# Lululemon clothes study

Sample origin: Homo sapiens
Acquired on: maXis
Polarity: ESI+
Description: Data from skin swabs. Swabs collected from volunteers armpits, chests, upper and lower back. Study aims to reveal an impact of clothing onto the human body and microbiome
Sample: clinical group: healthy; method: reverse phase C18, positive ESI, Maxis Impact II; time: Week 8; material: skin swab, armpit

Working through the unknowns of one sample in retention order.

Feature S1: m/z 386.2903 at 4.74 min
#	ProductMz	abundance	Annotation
1	95.085	6	C7H11+
2	109.101	6	C8H13+
3	144.103	4	C7H14NO2+
4	145.049	6	C6H9O4+
5	165.167	4
6	183.174	7	C12H23O+
7	266.250	4	C17H32NO+ (C4H8O4 lost)
8	284.258	5	C17H34NO2+ (C4H6O3 lost)
9	384.279	5
10	386.292	100	C21H40NO5+ (precursor)
Assignment: Ion formula probably C21H40NO5+. Confidence 0.59.

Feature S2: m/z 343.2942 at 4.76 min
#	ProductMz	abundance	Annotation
1	85.032	7
2	183.175	5	C12H23O+ (C7H16N2O2 lost)
3	199.171	5	C12H23O2+ (C7H16N2O lost)
4	240.233	100	C15H30NO+ (C4H9NO2 lost)
5	241.236	17
6	242.245	6
7	283.186	7
8	293.151	5
9	313.159	5
10	343.298	15	C19H39N2O3+ (precursor)
Assignment: Ion formula probably C19H39N2O3+. Confidence 0.89.

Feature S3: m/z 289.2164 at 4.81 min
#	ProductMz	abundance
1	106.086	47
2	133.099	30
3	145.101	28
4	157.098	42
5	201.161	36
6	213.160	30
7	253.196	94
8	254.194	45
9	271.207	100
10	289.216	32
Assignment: Ion formula C19H29O2+; adduct and structure open.

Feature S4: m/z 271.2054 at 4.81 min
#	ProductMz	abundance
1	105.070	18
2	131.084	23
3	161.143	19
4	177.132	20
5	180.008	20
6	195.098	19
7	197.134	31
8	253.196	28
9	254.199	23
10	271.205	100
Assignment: Ion formula probably C19H27O+. Much of the strong signal is not assigned to this ion.

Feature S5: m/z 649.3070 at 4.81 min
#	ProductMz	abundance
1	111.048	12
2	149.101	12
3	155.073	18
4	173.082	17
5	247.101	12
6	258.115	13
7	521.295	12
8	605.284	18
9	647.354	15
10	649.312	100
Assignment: Ion formula probably C30H49O15+. Another ion of the same compound would help confirm this.

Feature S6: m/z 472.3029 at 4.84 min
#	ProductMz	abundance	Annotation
1	397.268	5	C24H38NaO3+ (C2H5NO2 lost)
2	415.308	5
3	427.267	4
4	439.267	5
5	452.238	4
6	454.288	7	C26H41NNaO4+ (H2O lost)
7	455.308	6
8	469.797	7
9	470.298	5
10	472.304	100	C26H43NNaO5+ (precursor)
Assignment: Tentatively Glycoursodeoxycholic acid, CC(CCC(=O)NCC(=O)O)C1CCC2C3C(O)CC4CC(O)CCC4(C)C3CCC12C or a related isomer (C26H43NO5, [M+Na]+). Class: Steroids and steroid derivatives. Another ion of the same compound would help confirm this. Confidence 0.63.

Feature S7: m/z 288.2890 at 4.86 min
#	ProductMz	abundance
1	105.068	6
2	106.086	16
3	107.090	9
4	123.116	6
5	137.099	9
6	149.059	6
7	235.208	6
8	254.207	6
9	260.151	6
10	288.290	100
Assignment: Ion formula probably C17H38NO2+.

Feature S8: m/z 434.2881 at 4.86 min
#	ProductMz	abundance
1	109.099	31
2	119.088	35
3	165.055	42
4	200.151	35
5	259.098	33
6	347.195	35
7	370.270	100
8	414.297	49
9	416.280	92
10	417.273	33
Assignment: Ion formula probably C25H40NO5+. Much of the strong signal is not assigned to this ion.

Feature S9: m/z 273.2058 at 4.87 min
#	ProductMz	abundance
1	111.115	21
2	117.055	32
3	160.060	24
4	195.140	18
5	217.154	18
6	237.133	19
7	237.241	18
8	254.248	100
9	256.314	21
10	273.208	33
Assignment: Low-mass fragments fit 111.115 C8H15+.

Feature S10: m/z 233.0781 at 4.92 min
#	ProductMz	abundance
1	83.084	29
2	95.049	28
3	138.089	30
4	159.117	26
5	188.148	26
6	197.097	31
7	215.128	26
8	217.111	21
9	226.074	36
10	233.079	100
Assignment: Ion formula probably C11H14NaO4+. This scan alone may not settle the call.

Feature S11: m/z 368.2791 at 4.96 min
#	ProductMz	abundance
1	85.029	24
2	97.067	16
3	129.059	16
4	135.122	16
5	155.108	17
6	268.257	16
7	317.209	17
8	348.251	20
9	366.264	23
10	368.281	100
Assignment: Ion formula probably C21H38NO4+.

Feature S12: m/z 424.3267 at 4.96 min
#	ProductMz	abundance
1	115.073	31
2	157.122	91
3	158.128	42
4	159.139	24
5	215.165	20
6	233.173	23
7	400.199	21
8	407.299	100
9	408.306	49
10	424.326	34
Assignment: Ion formula C21H46NO7+; adduct and structure open. This scan alone may not settle the call.

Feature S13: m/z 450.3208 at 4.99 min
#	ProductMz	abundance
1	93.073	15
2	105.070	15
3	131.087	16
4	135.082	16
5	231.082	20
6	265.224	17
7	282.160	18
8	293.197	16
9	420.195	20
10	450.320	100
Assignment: Ion formula probably C26H44NO5+. This scan alone may not settle the call.

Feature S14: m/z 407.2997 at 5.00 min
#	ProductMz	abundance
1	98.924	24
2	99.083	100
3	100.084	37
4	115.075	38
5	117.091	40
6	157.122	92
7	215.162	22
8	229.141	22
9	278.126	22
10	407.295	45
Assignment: Ion formula C21H43O7+; adduct and structure open. This scan alone may not settle the call. Much of the strong signal is not assigned to this ion.

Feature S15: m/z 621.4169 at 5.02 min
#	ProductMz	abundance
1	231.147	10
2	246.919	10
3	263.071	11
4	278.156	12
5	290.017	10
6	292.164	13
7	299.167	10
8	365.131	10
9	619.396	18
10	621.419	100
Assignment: Ion formula probably C30H62NaO11+. Another ion of the same compound would help confirm this.

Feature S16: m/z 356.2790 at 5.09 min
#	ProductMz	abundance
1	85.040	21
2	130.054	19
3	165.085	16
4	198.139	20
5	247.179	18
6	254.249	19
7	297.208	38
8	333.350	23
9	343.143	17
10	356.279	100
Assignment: Ion formula probably C20H38NO4+. This scan alone may not settle the call. Much of the strong signal is not assigned to this ion.

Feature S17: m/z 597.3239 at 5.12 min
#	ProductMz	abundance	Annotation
1	175.099	32
2	227.126	40
3	269.141	21	C14H21O5+
4	294.219	22
5	305.189	24
6	409.216	21	C20H34NaO7+ (C9H16O4 lost)
7	430.290	22
8	595.339	57
9	595.394	29
10	597.328	100	C29H50NaO11+ (precursor)
Assignment: Ion formula C29H50NaO11+; adduct and structure open. Another ion of the same compound would help confirm this. Confidence 0.94.

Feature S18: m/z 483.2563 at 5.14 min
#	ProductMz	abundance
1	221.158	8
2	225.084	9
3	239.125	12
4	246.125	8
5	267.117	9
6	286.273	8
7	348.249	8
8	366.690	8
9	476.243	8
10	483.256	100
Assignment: Ion formula probably C23H40NaO9+. Another ion of the same compound would help confirm this.

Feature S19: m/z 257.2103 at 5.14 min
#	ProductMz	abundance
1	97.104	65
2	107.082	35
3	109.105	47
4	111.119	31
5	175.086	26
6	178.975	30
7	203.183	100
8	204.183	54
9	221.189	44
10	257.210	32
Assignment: Ion formula probably C15H29O3+. Much of the strong signal is not assigned to this ion.

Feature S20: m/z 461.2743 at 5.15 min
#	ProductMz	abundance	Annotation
1	125.096	28	C8H13O+
2	171.099	30
3	193.048	31	C10H9O4+
4	217.144	29	C11H21O4+
5	227.128	100	C12H19O4+
6	245.139	73	C12H21O5+
7	273.171	97	C14H25O5+ (C9H16O4 lost)
8	397.221	31	C21H33O7+ (C2H8O2 lost)
9	443.269	58	C23H39O8+ (H2O lost)
10	451.196	28
Assignment: Ion formula probably C23H41O9+. This scan alone may not settle the call. Confidence 0.72.

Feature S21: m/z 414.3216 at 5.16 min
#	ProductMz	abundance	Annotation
1	85.027	9	C4H5O2+
2	99.045	3	C5H7O2+
3	111.045	5	C6H7O2+
4	119.085	18	C9H11+
5	120.090	4
6	135.082	5	C9H11O+
7	145.049	6	C6H9O4+
8	191.178	4	C14H23+
9	412.305	5
10	414.322	100	C23H44NO5+ (precursor)
Assignment: Ion formula probably C23H44NO5+. This scan alone may not settle the call. Confidence 0.84.

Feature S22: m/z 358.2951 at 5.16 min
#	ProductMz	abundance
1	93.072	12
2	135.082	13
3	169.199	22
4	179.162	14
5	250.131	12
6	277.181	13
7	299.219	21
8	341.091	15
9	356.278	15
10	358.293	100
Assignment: Ion formula probably C20H40NO4+. This scan alone may not settle the call.

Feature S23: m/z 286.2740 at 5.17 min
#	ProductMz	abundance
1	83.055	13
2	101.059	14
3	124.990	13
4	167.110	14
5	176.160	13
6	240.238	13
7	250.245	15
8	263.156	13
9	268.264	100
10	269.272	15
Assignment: Ion formula C17H36NO2+; adduct and structure open.

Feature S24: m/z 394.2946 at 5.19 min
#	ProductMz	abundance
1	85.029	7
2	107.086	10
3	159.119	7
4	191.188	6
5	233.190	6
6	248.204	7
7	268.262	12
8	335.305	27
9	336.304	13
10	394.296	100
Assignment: Low-mass fragments fit 85.029 C4H5O2+.

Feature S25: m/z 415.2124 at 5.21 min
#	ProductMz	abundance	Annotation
1	85.029	22	C4H5O2+
2	95.084	16	C7H11+
3	107.083	24
4	119.085	100	C9H11+
5	121.100	26	C9H13+
6	135.080	21	C9H11O+
7	193.194	16	C14H25+
8	273.259	16
9	345.711	19
10	413.317	16
Assignment: Likely formula C24H30O6 ([M+H]+, ion C24H31O6+). This scan alone may not settle the call. Confidence 0.75.

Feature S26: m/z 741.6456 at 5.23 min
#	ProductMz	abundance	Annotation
1	268.264	100	C17H34NO+
2	269.266	39
3	270.273	3
4	370.293	12	C21H40NO4+
5	371.326	44	C21H43N2O3+
6	372.329	8
7	393.303	4
8	741.645	29	C42H85N4O6+ (precursor)
Assignment: Ion formula probably C42H85N4O6+. Confidence 0.81.
Structure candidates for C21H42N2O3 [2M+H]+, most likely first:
Myristamidopropyl betaine, CCCCCCCCCCCCCC(=O)NCCC[N+](C)(C)CC(=O)[O-] 30%
something else 70%

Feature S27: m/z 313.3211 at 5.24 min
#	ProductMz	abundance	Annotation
1	149.058	8
2	158.033	4
3	220.125	4
4	235.174	5
5	268.263	76	C17H34NO+ (C2H7N lost)
6	269.265	15
7	270.265	7
8	277.181	4
9	289.161	5
10	313.322	100	C19H41N2O+ (precursor)
Assignment: Likely formula C19H40N2O ([M+H]+, ion C19H41N2O+). Confidence 0.72.

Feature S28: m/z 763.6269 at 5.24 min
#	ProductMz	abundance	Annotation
1	268.263	62	C17H34NO+
2	269.263	34
3	335.304	33
4	390.293	20
5	393.312	100
6	394.308	57
7	418.254	20
8	499.284	20
9	761.448	25
10	763.625	81	C42H84N4NaO6+ (precursor)
Assignment: Ion formula probably C42H84N4NaO6+. This scan alone may not settle the call. Confidence 0.79.
Structure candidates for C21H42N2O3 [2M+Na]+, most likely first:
Myristamidopropyl betaine, CCCCCCCCCCCCCC(=O)NCCC[N+](C)(C)CC(=O)[O-] 30%
something else 70%

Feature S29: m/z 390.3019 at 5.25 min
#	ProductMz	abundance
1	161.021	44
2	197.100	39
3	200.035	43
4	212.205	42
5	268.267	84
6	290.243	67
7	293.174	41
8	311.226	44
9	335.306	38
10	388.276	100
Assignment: Ion formula probably C24H40NO3+. This scan alone may not settle the call. Much of the strong signal is not assigned to this ion.

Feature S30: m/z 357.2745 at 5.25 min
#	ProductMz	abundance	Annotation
1	99.116	13	C7H15+
2	101.072	26	C4H9N2O+
3	109.104	15
4	129.067	69	C5H9N2O2+
5	130.052	31	C5H8NO3+
6	130.069	15
7	147.077	70	C5H11N2O3+
8	183.211	17	C13H27+ (C6H10N2O4 lost)
9	211.206	16	C14H27O+ (C5H10N2O3 lost)
10	357.277	100	C19H37N2O4+ (precursor)
Assignment: Likely formula C19H36N2O4 ([M+H]+, ion C19H37N2O4+). Class: Carboxylic acids and derivatives. Confidence 0.94.
Structure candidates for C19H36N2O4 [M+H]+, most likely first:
Gln-C14:0, CCCCCCCCCCCCCC(=O)NC(CCC(N)=O)C(=O)O 10%
something else 90%

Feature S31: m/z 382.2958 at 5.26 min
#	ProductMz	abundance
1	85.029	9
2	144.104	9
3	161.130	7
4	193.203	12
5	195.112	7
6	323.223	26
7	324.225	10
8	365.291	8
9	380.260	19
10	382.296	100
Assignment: Ion formula probably C22H40NO4+.

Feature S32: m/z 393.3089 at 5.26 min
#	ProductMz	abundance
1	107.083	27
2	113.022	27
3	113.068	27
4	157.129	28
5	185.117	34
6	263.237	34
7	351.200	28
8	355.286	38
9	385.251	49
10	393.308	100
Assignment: Ion formula probably C21H42N2NaO3+. This scan alone may not settle the call.

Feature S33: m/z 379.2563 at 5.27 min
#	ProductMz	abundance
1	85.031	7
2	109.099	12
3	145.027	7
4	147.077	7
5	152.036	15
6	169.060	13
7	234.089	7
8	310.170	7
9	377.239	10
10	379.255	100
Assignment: Ion formula C19H36N2NaO4+; adduct and structure open. Another ion of the same compound would help confirm this.

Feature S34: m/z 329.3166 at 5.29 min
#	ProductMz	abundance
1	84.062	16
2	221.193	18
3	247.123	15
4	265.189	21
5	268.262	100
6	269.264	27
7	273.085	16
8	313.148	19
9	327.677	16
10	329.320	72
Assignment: Ion formula probably C19H41N2O2+. This scan alone may not settle the call. Much of the strong signal is not assigned to this ion.
